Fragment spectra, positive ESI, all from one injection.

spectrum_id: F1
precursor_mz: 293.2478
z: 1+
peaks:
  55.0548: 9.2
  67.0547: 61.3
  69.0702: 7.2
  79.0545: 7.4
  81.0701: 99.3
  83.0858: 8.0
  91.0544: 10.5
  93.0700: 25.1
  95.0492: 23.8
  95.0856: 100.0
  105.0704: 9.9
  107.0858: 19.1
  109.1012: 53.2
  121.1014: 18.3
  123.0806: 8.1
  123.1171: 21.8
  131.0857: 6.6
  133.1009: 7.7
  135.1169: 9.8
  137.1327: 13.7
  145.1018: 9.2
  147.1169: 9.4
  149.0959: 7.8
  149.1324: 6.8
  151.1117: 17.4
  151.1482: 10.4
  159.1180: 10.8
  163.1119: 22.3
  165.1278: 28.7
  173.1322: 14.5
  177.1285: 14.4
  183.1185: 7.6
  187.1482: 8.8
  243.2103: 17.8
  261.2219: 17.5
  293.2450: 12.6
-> Tentatively the lipid FA 18:3 methyl ester (C19H32O2, [M+H]+). Retention time: 6.1 min.
Annotated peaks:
  293.2450 C19H33O2+ (precursor)
  261.2219 C18H29O+ (CH4O lost)
  243.2103 C18H27+ (CH6O2 lost)
  177.1285 C12H17O+
  165.1278 C11H17O+
  163.1119 C11H15O+
  159.1180 C12H15+
  151.1482 C11H19+
  151.1117 C10H15O+
  149.1324 C11H17+
  149.0959 C10H13O+
  147.1169 C11H15+
  145.1018 C11H13+
  137.1327 C10H17+
  135.1169 C10H15+
  133.1009 C10H13+
  131.0857 C10H11+
  123.1171 C9H15+
  123.0806 C8H11O+
  121.1014 C9H13+
  109.1012 C8H13+
  107.0858 C8H11+
  105.0704 C8H9+
  95.0856 C7H11+
  95.0492 C6H7O+
  93.0700 C7H9+
  91.0544 C7H7+
  83.0858 C6H11+
  81.0701 C6H9+
  79.0545 C6H7+
  69.0702 C5H9+
  67.0547 C5H7+
  55.0548 C4H7+

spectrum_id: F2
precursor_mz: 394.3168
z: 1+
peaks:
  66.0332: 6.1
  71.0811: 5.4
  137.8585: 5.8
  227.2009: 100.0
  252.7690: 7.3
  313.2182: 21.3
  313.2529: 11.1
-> Best ion formula, uncertain: C20H44NO6+. Much of the strong signal is not assigned to this ion. Retention time: 5.7 min.

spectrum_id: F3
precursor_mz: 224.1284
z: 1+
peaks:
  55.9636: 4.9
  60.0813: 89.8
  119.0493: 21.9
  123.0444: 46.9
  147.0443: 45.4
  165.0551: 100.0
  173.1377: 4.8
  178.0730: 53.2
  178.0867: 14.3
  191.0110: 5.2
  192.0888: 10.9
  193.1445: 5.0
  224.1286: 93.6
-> Likely tyrosine betaine, C[N+](C)(C)C(Cc1ccc(O)cc1)C(=O)O (C12H18NO3, [M]+). Likely class: Carboxylic acids and derivatives. Retention time: 0.4 min.
Chance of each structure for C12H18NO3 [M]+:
  0.72 tyrosine betaine, C[N+](C)(C)C(Cc1ccc(O)cc1)C(=O)O
  0.28 not listed
Annotated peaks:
  224.1286 C12H18NO3+ (precursor)
  178.0867 C10H12NO2+ (C2H6O lost)
  165.0551 C9H9O3+ (C3H9N lost)
  147.0443 C9H7O2+ (C3H11NO lost)
  123.0444 C7H7O2+
  119.0493 C8H7O+
  60.0813 C3H10N+ protonated trimethylamine

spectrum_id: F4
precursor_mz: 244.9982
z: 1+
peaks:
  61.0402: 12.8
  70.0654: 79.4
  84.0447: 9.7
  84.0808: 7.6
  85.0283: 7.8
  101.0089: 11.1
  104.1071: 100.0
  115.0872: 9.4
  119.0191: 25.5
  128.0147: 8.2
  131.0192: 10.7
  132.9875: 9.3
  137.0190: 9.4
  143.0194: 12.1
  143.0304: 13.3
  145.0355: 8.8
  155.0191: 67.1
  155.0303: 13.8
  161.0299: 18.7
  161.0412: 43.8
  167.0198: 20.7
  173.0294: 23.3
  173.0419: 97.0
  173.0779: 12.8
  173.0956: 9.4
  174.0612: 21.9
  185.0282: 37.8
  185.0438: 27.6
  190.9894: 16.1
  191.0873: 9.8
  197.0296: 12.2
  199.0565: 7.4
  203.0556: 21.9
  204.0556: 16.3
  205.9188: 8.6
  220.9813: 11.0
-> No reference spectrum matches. No formula scored well. Retention time: 0.2 min.

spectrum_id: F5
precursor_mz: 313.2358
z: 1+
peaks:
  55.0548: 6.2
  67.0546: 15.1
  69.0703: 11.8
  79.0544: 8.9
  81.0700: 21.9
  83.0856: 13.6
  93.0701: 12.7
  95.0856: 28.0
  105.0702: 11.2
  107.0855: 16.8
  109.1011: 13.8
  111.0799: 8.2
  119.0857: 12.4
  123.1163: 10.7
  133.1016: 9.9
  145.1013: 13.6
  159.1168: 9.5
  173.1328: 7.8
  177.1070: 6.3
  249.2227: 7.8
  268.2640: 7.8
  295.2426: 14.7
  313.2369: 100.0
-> Best ion formula, uncertain: C16H34NaO4+. Another ion of the same compound would help confirm this. Retention time: 5.3 min.
Annotated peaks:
  313.2369 C16H34NaO4+ (precursor)
  133.1016 C10H13+
  123.1163 C9H15+
  119.0857 C9H11+
  111.0799 C7H11O+
  109.1011 C8H13+
  107.0855 C8H11+
  105.0702 C8H9+
  95.0856 C7H11+
  93.0701 C7H9+
  83.0856 C6H11+
  81.0700 C6H9+
  79.0544 C6H7+
  69.0703 C5H9+
  67.0546 C5H7+
  55.0548 C4H7+

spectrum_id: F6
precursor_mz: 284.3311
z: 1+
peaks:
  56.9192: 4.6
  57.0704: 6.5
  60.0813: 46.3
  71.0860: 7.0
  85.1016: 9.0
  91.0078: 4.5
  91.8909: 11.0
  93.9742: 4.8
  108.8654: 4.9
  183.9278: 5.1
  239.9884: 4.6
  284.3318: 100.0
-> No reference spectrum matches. Candidate ion formulas, none certain: C19H42N+ 0.72. Assuming C19H42N+: assigned ions: 85.1016 C6H13+, 71.0860 C5H11+, 60.0813 C3H10N+, 57.0704 C4H9+. Retention time: 5.6 min.

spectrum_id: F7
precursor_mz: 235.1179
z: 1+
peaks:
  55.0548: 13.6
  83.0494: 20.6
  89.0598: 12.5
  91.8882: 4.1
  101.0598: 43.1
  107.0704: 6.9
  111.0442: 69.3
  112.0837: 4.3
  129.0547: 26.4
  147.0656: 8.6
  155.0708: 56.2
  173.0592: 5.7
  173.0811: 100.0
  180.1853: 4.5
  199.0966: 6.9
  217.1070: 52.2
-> [M+H]+ of C10H18O6; best candidate, uncertain: 6-[2-(2-hydroxyethoxy)ethoxy]-6-oxohexanoic acid, O=C(O)CCCCC(=O)OCCOCCO. Likely class: Hydroxy acids and derivatives. Retention time: 2.2 min.
Chance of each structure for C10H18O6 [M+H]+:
  0.53 6-[2-(2-hydroxyethoxy)ethoxy]-6-oxohexanoic acid, O=C(O)CCCCC(=O)OCCOCCO
  0.18 bis(2-hydroxyethyl) hexanedioate, O=C(CCCCC(=O)OCCO)OCCO
  0.29 not listed
Annotated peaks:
  217.1070 C10H17O5+ (H2O lost)
  199.0966 C10H15O4+ (2 H2O lost)
  173.0811 C8H13O4+ (C2H6O2 lost)
  155.0708 C8H11O3+ (C2H8O3 lost)
  147.0656 C6H11O4+ (C4H8O2 lost)
  129.0547 C6H9O3+
  111.0442 C6H7O2+
  107.0704 C4H11O3+
  101.0598 C5H9O2+
  89.0598 C4H9O2+
  83.0494 C5H7O+
  55.0548 C4H7+

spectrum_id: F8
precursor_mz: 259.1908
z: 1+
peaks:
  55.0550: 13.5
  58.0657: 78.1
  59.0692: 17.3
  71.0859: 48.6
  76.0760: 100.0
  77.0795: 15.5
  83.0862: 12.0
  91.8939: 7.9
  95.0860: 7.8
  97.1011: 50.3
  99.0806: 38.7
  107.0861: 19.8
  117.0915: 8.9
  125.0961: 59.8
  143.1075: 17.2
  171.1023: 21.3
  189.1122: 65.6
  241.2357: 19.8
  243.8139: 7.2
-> Likely formula C14H26O4 ([M+H]+, ion C14H27O4+). This scan alone may not settle the call. Retention time: 5.0 min.
Chance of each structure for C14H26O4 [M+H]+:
  0.31 9-(3-methylbutoxy)-9-oxononanoic acid, CC(C)CCOC(=O)CCCCCCCC(=O)O
  0.12 9-oxo-9-pentoxynonanoic acid, CCCCCOC(=O)CCCCCCCC(=O)O
  0.03 8-hexanoyloxyoctanoic acid, CCCCCC(=O)OCCCCCCCC(=O)O (in silico)
  0.54 not listed
Annotated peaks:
  189.1122 C9H17O4+ (C5H10 lost)
  171.1023 C9H15O3+ (C5H12O lost)
  143.1075 C8H15O2+
  125.0961 C8H13O+
  117.0915 C6H13O2+
  107.0861 C8H11+
  99.0806 C6H11O+
  97.1011 C7H13+
  95.0860 C7H11+
  83.0862 C6H11+
  71.0859 C5H11+
  55.0550 C4H7+

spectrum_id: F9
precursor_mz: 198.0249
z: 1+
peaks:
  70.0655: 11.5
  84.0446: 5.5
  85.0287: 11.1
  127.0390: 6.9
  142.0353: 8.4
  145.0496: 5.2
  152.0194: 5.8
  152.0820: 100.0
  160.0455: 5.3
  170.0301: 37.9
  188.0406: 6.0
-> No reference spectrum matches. No formula scored well. Mass differences fit CO to 170.0301. Retention time: 0.3 min.

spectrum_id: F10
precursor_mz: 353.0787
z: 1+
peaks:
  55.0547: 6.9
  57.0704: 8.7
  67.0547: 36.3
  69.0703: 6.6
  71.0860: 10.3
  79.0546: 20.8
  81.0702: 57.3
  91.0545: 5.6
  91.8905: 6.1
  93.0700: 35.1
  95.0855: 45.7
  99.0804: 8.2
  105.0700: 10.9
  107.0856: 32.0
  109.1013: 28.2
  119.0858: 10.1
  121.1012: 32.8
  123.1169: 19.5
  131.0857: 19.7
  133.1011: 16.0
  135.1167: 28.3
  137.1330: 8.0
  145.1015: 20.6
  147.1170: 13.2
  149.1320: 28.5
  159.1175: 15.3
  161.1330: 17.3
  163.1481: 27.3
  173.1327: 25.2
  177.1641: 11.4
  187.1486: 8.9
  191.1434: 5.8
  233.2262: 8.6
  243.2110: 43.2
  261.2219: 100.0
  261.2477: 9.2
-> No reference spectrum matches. No formula scored well. Low-mass fragments fit 173.1327 C13H17+, 161.1330 C12H17+, 147.1170 C11H15+, 145.1015 C11H13+, 137.1330 C10H17+, 135.1167 C10H15+, 133.1011 C10H13+, 131.0857 C10H11+, 123.1169 C9H15+, 121.1012 C9H13+, 119.0858 C9H11+, 109.1013 C8H13+, 107.0856 C8H11+, 105.0700 C8H9+, 99.0804 C6H11O+, 95.0855 C7H11+, 93.0700 C7H9+, 91.0545 C7H7+, 81.0702 C6H9+, 79.0546 C6H7+, 71.0860 C5H11+, 69.0703 C5H9+, 67.0547 C5H7+, 55.0547 C4H7+. Retention time: 5.0 min.

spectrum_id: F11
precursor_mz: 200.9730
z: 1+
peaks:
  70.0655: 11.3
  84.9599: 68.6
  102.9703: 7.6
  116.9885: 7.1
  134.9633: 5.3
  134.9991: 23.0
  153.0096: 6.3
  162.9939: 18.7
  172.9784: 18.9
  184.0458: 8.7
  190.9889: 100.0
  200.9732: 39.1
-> Reads as calcium adduct ion (CaC8H3NO3+). Retention time: 0.2 min.

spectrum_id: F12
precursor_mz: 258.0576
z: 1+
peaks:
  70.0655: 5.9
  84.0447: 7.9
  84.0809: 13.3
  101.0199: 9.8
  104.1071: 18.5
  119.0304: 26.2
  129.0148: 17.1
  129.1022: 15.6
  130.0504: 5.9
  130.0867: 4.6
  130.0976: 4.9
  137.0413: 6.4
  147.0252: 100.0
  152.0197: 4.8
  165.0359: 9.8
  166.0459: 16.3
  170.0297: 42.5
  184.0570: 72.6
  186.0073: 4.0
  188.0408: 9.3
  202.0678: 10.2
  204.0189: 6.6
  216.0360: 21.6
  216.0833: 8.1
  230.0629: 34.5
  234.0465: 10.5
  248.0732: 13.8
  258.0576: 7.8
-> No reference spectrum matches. No formula scored well. Mass differences fit CO to 230.0629, C2H2O3 to 184.0570, C5H7NO3 to 129.0148. Low-mass fragments fit 130.0504 C5H8NO3+, 84.0447 C4H6NO+, 70.0655 C4H8N+. Retention time: 0.3 min.

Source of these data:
Organism: Homo sapiens
Instrument: Q Exactive
Sample metadata: material: skin swab
Project: Pharm vs Control Skin study
Accession: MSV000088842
